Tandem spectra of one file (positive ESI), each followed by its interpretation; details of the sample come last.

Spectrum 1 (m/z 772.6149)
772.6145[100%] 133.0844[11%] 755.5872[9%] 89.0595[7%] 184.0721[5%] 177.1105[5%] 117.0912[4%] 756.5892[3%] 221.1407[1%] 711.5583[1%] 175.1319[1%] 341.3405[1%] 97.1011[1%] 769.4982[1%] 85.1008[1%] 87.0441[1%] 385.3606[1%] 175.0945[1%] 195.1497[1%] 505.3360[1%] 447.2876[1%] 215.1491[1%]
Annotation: Precursor loses NH3 to 755.5872. Fragments with one fitting formula: 117.0912 C6H13O2+, 97.1011 C7H13+, 89.0595 C4H9O2+, 87.0441 C4H7O2+, 85.1008 C6H13+. Often a marker: 89.0595 (polyethylene glycol unit); isomers are possible. No formula scored well. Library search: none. Retention 8.2 min.

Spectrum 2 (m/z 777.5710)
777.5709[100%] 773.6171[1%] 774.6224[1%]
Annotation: Tentative composition C40H82NaO12+. Another ion of the same compound would help confirm this. Retention 8.2 min.

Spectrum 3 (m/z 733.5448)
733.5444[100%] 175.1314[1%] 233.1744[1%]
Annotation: Ion formula C38H78NaO11+; adduct and structure open. Another ion of the same compound would help confirm this. Retention 8.2 min.

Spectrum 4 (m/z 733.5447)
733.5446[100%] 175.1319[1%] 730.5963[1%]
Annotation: Tentatively CCCCCCCCCCCCCCCCCCOCCOCCOCCOCCOCCOCCOCCOCCOCCOCCO or a related isomer (C38H78O11, [M+Na]+). Class: Organooxygen compounds. Another ion of the same compound would help confirm this. (p = 0.51). Retention 8.2 min.
Annotated peaks: 175.1319 C9H19O3+; 733.5446 C38H78NaO11+ precursor

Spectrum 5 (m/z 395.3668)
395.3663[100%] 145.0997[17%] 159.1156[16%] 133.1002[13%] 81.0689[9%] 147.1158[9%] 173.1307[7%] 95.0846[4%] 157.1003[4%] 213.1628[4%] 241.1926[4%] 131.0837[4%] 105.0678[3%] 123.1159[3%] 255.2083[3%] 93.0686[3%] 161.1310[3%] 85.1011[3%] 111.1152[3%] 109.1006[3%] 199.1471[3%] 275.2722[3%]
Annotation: Ion formula C29H47+; adduct and structure open. This scan alone may not settle the call. (p = 0.93). Retention 8.2 min.
Annotated peaks: 81.0689 C6H9+; 85.1011 C6H13+; 95.0846 C7H11+; 109.1006 C8H13+; 123.1159 C9H15+; 133.1002 C10H13+; 147.1158 C11H15+; 157.1003 C12H13+; 159.1156 C12H15+; 199.1471 C15H19+ loss of C14H28; 213.1628 C16H21+ loss of C13H26; 275.2722 C20H35+ loss of C9H12; 395.3663 C29H47+ precursor

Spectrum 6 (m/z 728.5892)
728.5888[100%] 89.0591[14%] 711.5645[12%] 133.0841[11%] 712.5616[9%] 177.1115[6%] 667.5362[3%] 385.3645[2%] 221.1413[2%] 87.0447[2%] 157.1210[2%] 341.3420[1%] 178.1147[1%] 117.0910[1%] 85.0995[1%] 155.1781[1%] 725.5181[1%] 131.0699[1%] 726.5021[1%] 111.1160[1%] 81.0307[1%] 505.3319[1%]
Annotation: Tentatively CCCCCCCCCCCCCCCCCCOCCOCCOCCOCCOCCOCCOCCOCCOCCOCCO or a related isomer (C38H78O11, [M+NH4]+). Retention 8.2 min.

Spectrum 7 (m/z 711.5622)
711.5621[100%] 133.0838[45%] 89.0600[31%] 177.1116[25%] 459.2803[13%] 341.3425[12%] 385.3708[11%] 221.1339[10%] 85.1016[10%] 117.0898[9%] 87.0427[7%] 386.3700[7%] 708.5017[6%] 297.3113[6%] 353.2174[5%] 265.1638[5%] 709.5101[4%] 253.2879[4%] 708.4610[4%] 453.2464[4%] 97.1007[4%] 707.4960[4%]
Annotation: Likely formula C38H78O11 ([M+H]+, ion C38H79O11+). Retention 8.3 min.

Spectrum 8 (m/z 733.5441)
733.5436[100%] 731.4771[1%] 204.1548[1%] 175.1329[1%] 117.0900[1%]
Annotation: Tentative composition C38H78NaO11+. Another ion of the same compound would help confirm this. Retention 8.3 min.

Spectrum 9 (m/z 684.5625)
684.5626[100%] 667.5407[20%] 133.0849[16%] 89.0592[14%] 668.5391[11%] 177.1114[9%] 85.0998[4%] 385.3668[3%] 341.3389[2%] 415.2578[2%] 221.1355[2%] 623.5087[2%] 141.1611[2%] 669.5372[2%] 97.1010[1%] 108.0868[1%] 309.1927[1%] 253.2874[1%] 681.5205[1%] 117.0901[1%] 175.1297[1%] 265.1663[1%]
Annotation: Ion formula C36H78NO10+; adduct and structure open. This scan alone may not settle the call. Retention 8.3 min.

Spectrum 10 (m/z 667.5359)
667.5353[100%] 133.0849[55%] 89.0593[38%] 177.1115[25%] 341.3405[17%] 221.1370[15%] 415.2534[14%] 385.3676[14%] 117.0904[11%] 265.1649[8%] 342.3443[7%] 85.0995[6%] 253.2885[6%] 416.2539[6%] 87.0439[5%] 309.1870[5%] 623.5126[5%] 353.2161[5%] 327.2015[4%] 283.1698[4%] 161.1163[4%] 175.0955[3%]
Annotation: Tentatively CCCCCCCCCCCCCCCCCCOCCOCCOCCOCCOCCOCCOCCOCCOCCO or a related isomer (C36H74O10, [M+H]+). (p = 0.51). Retention 8.3 min.
Candidates for C36H74O10 [M+H]+, with the chance of each: CCCCCCCCCCCCCCCCCCOCCOCCOCCOCCOCCOCCOCCOCCOCCO (40%); not listed (60%)
Annotated peaks: 87.0439 C4H7O2+; 117.0904 C6H13O2+; 161.1163 C8H17O3+; 175.0955 C8H15O4+; 253.2885 C18H37+; 265.1649 C12H25O6+; 283.1698 C19H23O2+; 327.2015 C14H31O8+; 341.3405 C22H45O2+; 353.2161 C16H33O8+; 385.3676 C24H49O3+; 415.2534 C18H39O10+; 667.5353 C36H75O10+ precursor

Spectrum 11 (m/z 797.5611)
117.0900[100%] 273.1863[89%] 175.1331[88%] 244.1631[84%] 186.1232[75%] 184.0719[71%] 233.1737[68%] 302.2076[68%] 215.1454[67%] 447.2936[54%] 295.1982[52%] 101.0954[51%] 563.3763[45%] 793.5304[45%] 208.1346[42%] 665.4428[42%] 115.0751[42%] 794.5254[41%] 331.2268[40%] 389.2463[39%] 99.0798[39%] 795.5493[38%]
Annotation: Fragments with one fitting formula: 115.0751 C6H11O2+. No formula scored well. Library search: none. Retention 8.3 min.

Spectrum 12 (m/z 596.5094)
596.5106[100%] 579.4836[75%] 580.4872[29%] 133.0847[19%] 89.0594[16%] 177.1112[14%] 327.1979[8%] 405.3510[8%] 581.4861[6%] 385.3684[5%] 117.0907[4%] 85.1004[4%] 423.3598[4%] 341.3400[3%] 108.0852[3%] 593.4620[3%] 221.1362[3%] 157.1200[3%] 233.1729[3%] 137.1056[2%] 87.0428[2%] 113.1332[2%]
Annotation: Tentative composition C32H70NO8+. This scan alone may not settle the call. (p = 0.72). Retention 8.3 min.
Candidates for C32H66O8 [M+NH4]+, with the chance of each: CCCCCCCCCCCCCCCCCCOCCOCCOCCOCCOCCOCCOCCO (17%); not listed (83%)
Annotated peaks: 85.1004 C6H13+; 117.0907 C6H13O2+; 579.4836 C32H67O8+ loss of NH3; 596.5106 C32H70NO8+ precursor

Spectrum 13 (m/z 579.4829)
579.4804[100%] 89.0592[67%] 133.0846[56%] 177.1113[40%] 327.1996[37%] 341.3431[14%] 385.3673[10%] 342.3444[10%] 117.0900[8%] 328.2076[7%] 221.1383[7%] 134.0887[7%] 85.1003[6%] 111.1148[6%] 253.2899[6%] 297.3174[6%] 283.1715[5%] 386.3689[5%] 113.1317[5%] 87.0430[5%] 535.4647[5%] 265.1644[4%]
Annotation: Tentatively CCCCCCCCCCCCCCCCCCOCCOCCOCCOCCOCCOCCOCCO or a related isomer (C32H66O8, [M+H]+). Class: Organooxygen compounds. (p = 0.51). Retention 8.3 min.
Candidates for C32H66O8 [M+H]+, with the chance of each: CCCCCCCCCCCCCCCCCCOCCOCCOCCOCCOCCOCCOCCO (40%); not listed (60%)
Annotated peaks: 85.1003 C6H13+; 87.0430 C4H7O2+; 113.1317 C8H17+; 117.0900 C6H13O2+; 265.1644 C12H25O6+; 327.1996 C14H31O8+; 385.3673 C24H49O3+ loss of C8H18O5; 579.4804 C32H67O8+ precursor

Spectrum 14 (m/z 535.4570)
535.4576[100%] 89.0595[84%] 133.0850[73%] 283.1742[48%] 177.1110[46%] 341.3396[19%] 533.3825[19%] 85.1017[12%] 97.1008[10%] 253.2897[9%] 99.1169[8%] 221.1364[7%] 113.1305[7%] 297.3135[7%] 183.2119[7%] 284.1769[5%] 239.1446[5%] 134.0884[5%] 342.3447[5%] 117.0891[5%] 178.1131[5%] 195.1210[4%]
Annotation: Likely formula C30H62O7 ([M+H]+, ion C30H63O7+). (p = 0.72). Retention 8.3 min.
Candidates for C30H62O7 [M+H]+, with the chance of each: CCCCCCCCCCCCCCCCCCOCCOCCOCCOCCOCCOCCO (43%); not listed (57%)
Annotated peaks: 85.1017 C6H13+; 97.1008 C7H13+; 99.1169 C7H15+; 253.2897 C18H37+; 283.1742 C12H27O7+; 297.3135 C20H41O+; 341.3396 C22H45O2+ loss of C8H18O5; 535.4576 C30H63O7+ precursor

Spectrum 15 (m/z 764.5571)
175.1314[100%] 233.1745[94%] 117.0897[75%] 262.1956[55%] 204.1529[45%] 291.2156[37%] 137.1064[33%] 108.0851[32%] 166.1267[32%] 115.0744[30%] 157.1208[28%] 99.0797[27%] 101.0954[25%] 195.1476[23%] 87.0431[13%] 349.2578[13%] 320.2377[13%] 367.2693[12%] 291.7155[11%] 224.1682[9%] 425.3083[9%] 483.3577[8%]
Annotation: Tentative composition C44H79NO7P+. This scan alone may not settle the call. Retention 8.4 min.

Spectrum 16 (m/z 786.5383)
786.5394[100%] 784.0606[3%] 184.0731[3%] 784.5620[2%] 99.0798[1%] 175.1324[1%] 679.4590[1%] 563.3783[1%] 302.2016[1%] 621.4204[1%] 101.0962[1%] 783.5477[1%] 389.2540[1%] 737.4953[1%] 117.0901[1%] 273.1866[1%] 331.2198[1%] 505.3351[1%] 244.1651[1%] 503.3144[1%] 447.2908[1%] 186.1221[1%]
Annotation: Tentative composition C44H78NNaO7P+. Another ion of the same compound would help confirm this. Retention 8.4 min.

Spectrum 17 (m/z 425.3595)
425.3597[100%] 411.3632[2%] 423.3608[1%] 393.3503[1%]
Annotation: Ion formula C24H50NaO4+; adduct and structure open. Another ion of the same compound would help confirm this. Retention 8.4 min.

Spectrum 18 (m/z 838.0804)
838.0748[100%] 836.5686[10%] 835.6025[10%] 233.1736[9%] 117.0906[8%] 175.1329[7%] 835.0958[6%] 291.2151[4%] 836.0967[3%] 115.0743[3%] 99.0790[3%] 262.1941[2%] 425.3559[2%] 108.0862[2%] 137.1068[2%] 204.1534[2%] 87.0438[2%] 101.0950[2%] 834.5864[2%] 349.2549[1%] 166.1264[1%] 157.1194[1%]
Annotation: Fragments with one fitting formula: 137.1068 C8H13N2+, 87.0438 C4H7O2+. No formula scored well. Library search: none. Retention 8.4 min.

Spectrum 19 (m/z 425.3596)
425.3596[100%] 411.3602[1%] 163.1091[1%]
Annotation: Tentative composition C24H50NaO4+. Another ion of the same compound would help confirm this. Retention 8.4 min.

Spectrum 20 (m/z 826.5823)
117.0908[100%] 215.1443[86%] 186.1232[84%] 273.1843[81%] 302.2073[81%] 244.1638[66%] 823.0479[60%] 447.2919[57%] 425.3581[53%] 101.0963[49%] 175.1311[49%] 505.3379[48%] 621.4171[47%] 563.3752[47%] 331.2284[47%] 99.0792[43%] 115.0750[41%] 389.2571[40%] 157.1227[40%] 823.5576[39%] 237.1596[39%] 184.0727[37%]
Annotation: Fragments with one fitting formula: 157.1227 C9H17O2+, 117.0908 C6H13O2+, 115.0750 C6H11O2+, 101.0963 C6H13O+. No formula scored well. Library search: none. Retention 8.4 min.

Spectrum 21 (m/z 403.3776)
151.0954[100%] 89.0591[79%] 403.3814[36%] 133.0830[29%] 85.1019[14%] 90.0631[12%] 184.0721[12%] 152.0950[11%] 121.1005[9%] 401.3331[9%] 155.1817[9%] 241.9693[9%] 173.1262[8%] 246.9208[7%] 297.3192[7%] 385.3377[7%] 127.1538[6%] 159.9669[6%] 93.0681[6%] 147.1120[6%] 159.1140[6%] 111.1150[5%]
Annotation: Likely formula C24H50O4 ([M+H]+, ion C24H51O4+). This scan alone may not settle the call. (p = 0.86). Retention 8.4 min.
Candidates for C24H50O4 [M+H]+, with the chance of each: 2-[2-(2-octadecoxyethoxy)ethoxy]ethanol, CCCCCCCCCCCCCCCCCCOCCOCCOCCO (35%); not listed (65%)
Annotated peaks: 85.1019 C6H13+; 121.1005 C9H13+; 151.0954 C6H15O4+; 403.3814 C24H51O4+ precursor

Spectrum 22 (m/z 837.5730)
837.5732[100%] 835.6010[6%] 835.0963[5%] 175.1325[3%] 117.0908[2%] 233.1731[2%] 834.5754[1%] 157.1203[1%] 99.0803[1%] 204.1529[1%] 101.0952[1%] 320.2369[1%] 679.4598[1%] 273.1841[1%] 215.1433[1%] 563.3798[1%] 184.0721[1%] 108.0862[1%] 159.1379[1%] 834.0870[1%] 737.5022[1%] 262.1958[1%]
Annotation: Fragments with one fitting formula: 159.1379 C9H19O2+, 117.0908 C6H13O2+, 99.0803 C6H11O+. No formula scored well. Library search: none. Retention 8.4 min.
